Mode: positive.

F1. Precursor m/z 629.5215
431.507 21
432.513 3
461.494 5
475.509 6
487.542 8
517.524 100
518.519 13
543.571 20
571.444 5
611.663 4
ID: Reads as inorganic or metal-containing ion. Estimated probability 0.65. Retention time: 2127 s.

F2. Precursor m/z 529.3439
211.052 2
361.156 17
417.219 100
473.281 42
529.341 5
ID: Tentative composition C32H50O4P+. Estimated probability 0.52. Retention time: 2136 s.
Fragment ions: 361.156 = C20H26O4P+ | 417.219 = C24H34O4P+ | 473.281 = C28H42O4P+ | 529.341 = C32H50O4P+ (precursor)

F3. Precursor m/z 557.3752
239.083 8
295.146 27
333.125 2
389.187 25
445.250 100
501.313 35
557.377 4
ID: Neutral losses: C4H8 to 501.313. Candidate ion formulas, none certain: C34H54O4P+ 0.42. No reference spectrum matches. Retention time: 2137 s.

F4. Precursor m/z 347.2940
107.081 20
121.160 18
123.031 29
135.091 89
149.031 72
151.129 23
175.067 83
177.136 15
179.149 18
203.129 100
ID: The ion is C23H39O2+. This scan alone may not settle the call. Some main peaks are unassigned, so the spectrum may be mixed. Retention time: 2140 s.

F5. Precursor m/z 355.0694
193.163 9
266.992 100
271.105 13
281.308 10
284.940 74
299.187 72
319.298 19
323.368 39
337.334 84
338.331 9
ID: Reads as siloxane background ion. This scan alone may not settle the call. Estimated probability 0.93. Retention time: 2147 s.

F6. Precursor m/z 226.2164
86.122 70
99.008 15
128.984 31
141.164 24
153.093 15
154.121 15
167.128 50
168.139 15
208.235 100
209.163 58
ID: Fragments with one fitting formula: 168.139 C10H18NO+, 141.164 C10H21+. No formula scored well. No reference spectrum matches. Retention time: 2185 s.

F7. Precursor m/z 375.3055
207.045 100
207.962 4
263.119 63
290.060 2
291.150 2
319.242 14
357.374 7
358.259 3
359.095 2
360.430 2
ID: Tentative composition C28H39+. This scan alone may not settle the call. Some main peaks are unassigned, so the spectrum may be mixed. Retention time: 2192 s.

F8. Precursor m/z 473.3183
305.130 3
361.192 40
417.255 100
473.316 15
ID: Ion C29H46O3P+, likely [M+H]+ of C29H45O3P; structure open. Likely class: Benzene and substituted derivatives. Estimated probability 0.70. Retention time: 2192 s.
Fragment ions: 361.192 = C21H30O3P+ | 417.255 = C25H38O3P+ | 473.316 = C29H46O3P+ (precursor)
Ranked candidates for C29H45O3P [M+H]+: CC(C)(C)c1ccc(OP(C)(=O)Oc2ccc(C(C)(C)C)cc2C(C)(C)C)c(C(C)(C)C)c1, p=0.30 | bis(2,4-ditert-butylphenyl) methyl phosphite, COP(Oc1ccc(C(C)(C)C)cc1C(C)(C)C)Oc1ccc(C(C)(C)C)cc1C(C)(C)C, p=0.11 | Cc1cc(C(C)(C)C)c(OP(O)Oc2ccc(C(C)(C)C)cc2C(C)(C)C)c(C(C)(C)C)c1, p=0.04 | Cc1cc(C(C)(C)C)cc(C(C)(C)C)c1OP(O)Oc1ccc(C(C)(C)C)cc1C(C)(C)C, p=0.03 | not listed, p=0.52

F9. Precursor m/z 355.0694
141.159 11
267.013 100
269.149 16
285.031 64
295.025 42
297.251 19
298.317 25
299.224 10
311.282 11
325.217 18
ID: Reads as siloxane background ion. This scan alone may not settle the call. Estimated probability 0.93. Retention time: 2209 s.

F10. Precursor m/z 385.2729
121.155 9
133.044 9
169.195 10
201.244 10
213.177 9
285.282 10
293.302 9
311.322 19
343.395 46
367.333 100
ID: The ion is C25H37O3+. This scan alone may not settle the call. Some main peaks are unassigned, so the spectrum may be mixed. Retention time: 2211 s.

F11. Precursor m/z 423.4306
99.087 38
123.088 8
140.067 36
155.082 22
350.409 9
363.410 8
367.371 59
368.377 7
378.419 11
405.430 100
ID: Tentative composition C27H55N2O+. This scan alone may not settle the call. Some main peaks are unassigned, so the spectrum may be mixed. Retention time: 2229 s.

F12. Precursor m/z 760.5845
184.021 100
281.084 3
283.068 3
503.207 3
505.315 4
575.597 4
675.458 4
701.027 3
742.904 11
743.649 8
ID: Tentative composition C42H83NO8P+. Retention time: 2237 s.

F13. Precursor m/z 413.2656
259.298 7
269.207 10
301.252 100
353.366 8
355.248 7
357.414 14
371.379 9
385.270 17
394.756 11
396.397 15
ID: Tentative composition C24H38NaO4+. Estimated probability 0.68. Retention time: 2243 s.
Fragment ions: 269.207 = C14H30NaO3+ | 301.252 = C21H33O+ | 385.270 = C23H38NaO3+

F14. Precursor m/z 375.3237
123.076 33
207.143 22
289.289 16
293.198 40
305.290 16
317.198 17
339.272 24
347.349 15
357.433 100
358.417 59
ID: Tentative composition C23H44NaO2+. This ion alone may not settle the call. Some main peaks are unassigned, so the spectrum may be mixed. Retention time: 2254 s.

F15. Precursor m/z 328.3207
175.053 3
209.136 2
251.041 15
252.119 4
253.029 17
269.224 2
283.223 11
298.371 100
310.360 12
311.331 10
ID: Tentative composition C20H42NO2+. Some main peaks are unassigned, so the spectrum may be mixed. Retention time: 2256 s.

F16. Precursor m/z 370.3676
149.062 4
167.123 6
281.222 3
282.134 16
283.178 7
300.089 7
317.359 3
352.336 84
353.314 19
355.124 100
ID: Tentative composition C23H48NO2+. Some main peaks are unassigned, so the spectrum may be mixed. Retention time: 2261 s.

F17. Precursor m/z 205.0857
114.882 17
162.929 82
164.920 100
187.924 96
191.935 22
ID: Tentative composition C12H13O3+. Retention time: 2264 s.

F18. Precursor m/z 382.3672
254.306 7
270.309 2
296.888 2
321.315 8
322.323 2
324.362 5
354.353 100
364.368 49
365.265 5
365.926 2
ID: The ion is C24H48NO2+. This scan alone may not settle the call. Some main peaks are unassigned, so the spectrum may be mixed. Retention time: 2305 s.

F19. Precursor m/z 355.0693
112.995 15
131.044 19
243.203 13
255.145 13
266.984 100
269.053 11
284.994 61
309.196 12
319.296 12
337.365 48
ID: Reads as siloxane background ion. This scan alone may not settle the call. Estimated probability 0.93. Retention time: 2310 s.

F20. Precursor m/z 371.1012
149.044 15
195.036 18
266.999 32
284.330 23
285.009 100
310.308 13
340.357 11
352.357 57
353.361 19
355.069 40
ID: Reads as siloxane background ion. Estimated probability 0.95. Retention time: 2327 s.

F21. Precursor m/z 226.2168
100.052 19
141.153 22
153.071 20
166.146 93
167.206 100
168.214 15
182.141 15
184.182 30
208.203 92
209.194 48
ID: Tentative composition C14H28NO+. Some main peaks are unassigned, so the spectrum may be mixed. Retention time: 2379 s.

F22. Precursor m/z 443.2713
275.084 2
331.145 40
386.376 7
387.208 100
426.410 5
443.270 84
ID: Tentative composition C27H40O3P+. Likely class: Benzene and substituted derivatives. Estimated probability 0.67. Retention time: 2442 s.
Fragment ions: 331.145 = C19H24O3P+ | 387.208 = C23H32O3P+ | 443.270 = C27H40O3P+ (precursor)

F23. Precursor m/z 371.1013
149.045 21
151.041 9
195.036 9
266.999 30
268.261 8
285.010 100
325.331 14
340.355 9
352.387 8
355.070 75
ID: Reads as siloxane background ion. Estimated probability 0.95. Retention time: 2447 s.

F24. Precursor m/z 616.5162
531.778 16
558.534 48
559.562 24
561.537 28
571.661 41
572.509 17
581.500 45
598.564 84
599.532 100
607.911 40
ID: Reads as inorganic or metal-containing ion. Estimated probability 0.65. Retention time: 2534 s.

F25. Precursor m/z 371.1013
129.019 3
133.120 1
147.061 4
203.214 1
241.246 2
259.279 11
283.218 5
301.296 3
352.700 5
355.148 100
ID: Reads as siloxane background ion. This scan alone may not settle the call. Estimated probability 0.93. Retention time: 2576 s.

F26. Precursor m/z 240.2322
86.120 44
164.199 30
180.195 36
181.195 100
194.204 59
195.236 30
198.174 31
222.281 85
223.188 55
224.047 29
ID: Tentative composition C15H30NO+. Some main peaks are unassigned, so the spectrum may be mixed. Retention time: 2586 s.

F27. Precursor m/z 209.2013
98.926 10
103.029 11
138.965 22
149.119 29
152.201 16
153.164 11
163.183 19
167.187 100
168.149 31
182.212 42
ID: Fragments with one fitting formula: 153.164 C11H21+. No formula scored well. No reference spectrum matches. Retention time: 2615 s.

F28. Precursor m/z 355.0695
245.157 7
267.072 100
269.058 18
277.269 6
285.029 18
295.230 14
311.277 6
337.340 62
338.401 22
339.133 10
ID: Reads as siloxane background ion. This scan alone may not settle the call. Estimated probability 0.93. Retention time: 2618 s.

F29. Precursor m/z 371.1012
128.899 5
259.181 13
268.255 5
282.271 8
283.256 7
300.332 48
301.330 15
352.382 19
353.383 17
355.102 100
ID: Reads as siloxane background ion. This scan alone may not settle the call. Estimated probability 0.93. Retention time: 2641 s.

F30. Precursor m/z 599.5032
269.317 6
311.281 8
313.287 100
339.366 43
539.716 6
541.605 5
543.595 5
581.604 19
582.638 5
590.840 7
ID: Tentative composition C39H67O4+. This scan alone may not settle the call. Retention time: 2660 s.

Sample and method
Source: Homo sapiens
Instrument: LTQ Orbitrap Velos
Preparation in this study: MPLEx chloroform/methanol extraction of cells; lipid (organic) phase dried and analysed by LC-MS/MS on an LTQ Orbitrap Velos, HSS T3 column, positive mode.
Sample metadata: method: lipidomics LC-MS/MS, positive mode, HSS T3, LTQ Orbitrap Velos; material: primary lung fibroblasts; treatment: mock infection (no virus); time: 0 h
Project: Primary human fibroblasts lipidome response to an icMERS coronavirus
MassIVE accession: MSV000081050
